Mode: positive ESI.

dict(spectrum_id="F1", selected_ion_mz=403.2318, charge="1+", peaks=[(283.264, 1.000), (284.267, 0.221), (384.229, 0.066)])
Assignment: Ion formula probably C20H35O8+. RT 31.5 min.

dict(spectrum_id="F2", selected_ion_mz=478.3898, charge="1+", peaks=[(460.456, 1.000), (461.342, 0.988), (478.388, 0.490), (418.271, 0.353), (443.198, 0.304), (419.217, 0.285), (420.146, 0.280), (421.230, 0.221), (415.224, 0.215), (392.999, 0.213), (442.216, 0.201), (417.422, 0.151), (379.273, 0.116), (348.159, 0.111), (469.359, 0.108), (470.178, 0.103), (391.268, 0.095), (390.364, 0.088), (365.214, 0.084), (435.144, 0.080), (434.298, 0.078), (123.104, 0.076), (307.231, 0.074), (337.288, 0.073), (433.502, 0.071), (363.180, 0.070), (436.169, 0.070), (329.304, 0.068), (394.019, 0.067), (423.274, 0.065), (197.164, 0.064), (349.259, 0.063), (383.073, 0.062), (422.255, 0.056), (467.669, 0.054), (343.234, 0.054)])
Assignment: Ion formula probably C29H52NO4+. A better scan would help confirm this. Much of the strong signal is not assigned to this ion. RT 31.6 min.

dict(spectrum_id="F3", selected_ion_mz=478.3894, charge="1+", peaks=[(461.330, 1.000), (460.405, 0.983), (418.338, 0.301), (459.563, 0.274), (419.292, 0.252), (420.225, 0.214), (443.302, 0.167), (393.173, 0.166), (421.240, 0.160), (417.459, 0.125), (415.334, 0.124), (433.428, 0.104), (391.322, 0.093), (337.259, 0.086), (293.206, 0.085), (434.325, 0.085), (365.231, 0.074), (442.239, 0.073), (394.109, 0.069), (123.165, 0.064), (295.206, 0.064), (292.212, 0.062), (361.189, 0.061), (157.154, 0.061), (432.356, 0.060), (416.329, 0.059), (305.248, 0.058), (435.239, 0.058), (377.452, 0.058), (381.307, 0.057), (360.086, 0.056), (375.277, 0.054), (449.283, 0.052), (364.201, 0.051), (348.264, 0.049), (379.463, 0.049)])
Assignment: Ion formula probably C29H52NO4+. Much of the strong signal is not assigned to this ion. RT 31.4 min.

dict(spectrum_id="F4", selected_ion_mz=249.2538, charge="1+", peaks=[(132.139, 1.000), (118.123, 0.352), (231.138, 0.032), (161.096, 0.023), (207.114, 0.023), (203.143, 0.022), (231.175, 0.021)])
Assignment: Fragments with one fitting formula: 132.139 C7H18NO+, 118.123 C6H16NO+. No formula scored well. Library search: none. RT 31.4 min.

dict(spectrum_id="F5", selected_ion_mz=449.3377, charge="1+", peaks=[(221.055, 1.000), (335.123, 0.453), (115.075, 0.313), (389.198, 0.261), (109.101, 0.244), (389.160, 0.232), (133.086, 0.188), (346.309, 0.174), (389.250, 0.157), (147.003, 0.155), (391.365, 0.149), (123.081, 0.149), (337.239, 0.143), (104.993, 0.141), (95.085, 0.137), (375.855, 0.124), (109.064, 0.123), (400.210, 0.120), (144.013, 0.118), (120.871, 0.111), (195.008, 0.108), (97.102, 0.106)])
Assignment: Ion formula probably C26H45N2O4+. A better scan would help confirm this. RT 31.5 min.

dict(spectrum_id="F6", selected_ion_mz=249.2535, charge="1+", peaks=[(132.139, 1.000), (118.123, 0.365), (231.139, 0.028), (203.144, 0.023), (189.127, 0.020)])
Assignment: Fragments with one fitting formula: 132.139 C7H18NO+, 118.123 C6H16NO+. No formula scored well. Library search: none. RT 32.0 min.

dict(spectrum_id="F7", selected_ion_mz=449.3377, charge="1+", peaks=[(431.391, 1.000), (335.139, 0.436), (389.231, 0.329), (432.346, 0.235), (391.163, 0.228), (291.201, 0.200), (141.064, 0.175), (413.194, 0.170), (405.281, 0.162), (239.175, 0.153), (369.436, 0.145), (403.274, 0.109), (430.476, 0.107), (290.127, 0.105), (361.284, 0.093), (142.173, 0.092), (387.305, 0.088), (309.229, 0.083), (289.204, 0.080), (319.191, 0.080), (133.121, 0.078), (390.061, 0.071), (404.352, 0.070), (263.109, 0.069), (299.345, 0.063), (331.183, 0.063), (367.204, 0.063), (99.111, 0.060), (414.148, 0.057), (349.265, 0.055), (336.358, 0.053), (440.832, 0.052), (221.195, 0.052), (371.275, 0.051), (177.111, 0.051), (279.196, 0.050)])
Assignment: Ion formula probably C26H45N2O4+. A better scan would help confirm this. Much of the strong signal is not assigned to this ion. RT 31.6 min.

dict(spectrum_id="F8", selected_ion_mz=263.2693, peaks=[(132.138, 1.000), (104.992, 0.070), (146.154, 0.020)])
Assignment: Ion formula probably C14H35N2O2+. RT 31.8 min.
Peak formulas, by exact mass: 132.138 C7H18NO+ loss of C7H17NO

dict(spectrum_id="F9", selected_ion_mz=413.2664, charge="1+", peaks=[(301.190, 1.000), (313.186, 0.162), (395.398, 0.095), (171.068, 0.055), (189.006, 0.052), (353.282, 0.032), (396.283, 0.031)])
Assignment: Ion formula C24H38NaO4+; adduct and structure open. Another ion of the same compound would help confirm this. RT 32.0 min.

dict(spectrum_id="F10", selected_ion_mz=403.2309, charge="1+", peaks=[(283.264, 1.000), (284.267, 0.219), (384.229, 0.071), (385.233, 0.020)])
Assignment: Formula candidates: C24H35O3S+ (score 0.08, explains 50%). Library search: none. RT 31.7 min.

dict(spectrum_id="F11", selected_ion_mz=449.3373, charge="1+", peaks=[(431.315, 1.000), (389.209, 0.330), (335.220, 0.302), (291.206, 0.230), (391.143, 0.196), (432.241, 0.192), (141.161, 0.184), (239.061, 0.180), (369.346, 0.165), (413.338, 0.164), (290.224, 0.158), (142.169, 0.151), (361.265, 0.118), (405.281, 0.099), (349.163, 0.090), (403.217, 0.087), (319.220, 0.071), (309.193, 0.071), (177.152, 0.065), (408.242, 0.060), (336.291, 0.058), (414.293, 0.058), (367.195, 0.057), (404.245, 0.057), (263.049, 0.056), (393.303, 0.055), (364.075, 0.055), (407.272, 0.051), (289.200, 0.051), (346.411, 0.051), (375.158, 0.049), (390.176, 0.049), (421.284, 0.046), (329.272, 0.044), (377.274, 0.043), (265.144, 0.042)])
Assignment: Ion formula probably C26H45N2O4+. A better scan would help confirm this. RT 31.9 min.

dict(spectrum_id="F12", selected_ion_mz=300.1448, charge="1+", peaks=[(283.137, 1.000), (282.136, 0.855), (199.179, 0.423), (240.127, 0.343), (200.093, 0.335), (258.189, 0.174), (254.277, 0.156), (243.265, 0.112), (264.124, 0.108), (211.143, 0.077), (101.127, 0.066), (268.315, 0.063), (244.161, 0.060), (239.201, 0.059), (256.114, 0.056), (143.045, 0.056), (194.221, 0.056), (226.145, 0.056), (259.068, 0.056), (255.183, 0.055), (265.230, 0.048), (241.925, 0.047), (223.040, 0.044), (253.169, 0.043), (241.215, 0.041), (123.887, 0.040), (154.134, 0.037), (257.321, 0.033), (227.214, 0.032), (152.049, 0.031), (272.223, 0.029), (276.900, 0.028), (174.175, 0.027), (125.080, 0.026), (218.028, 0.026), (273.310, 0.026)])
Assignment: Mass differences fit 2 H2O to 264.124. No formula scored well. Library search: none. RT 31.5 min.

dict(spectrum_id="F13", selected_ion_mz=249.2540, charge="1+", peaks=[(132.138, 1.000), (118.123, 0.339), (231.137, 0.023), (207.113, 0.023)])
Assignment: Fragments with one fitting formula: 132.138 C7H18NO+, 118.123 C6H16NO+. No formula scored well. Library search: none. RT 31.6 min.

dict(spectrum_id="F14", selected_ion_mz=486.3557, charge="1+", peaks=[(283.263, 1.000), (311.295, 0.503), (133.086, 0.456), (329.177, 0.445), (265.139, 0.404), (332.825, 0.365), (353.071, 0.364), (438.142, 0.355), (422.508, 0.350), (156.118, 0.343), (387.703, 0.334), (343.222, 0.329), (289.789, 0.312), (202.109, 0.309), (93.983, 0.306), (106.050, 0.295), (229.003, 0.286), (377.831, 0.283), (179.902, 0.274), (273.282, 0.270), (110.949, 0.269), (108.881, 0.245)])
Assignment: Fragments with one fitting formula: 133.086 C6H13O3+, 106.050 C3H8NO3+. No formula scored well. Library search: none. RT 31.7 min.

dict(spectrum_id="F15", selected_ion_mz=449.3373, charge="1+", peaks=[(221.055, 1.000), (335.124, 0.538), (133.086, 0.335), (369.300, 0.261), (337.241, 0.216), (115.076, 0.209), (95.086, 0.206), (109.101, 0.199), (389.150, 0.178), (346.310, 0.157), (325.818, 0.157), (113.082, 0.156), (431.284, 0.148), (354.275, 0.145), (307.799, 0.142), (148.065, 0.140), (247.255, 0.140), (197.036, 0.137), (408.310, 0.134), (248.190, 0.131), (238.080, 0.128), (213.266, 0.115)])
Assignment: Ion formula probably C26H45N2O4+. A better scan would help confirm this. RT 31.9 min.

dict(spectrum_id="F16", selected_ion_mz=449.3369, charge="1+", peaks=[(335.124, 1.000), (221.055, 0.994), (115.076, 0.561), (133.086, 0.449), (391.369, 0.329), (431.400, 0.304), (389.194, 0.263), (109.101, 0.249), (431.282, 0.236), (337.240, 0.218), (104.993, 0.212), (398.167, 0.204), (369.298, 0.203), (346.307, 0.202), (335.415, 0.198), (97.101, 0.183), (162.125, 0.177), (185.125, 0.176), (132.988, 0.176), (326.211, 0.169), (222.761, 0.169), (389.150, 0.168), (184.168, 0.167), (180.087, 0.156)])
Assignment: Ion formula probably C26H45N2O4+. A better scan would help confirm this. RT 31.8 min.

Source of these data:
Organism or sample type: Homo sapiens
MS platform: LTQ Velos ETD
Sample: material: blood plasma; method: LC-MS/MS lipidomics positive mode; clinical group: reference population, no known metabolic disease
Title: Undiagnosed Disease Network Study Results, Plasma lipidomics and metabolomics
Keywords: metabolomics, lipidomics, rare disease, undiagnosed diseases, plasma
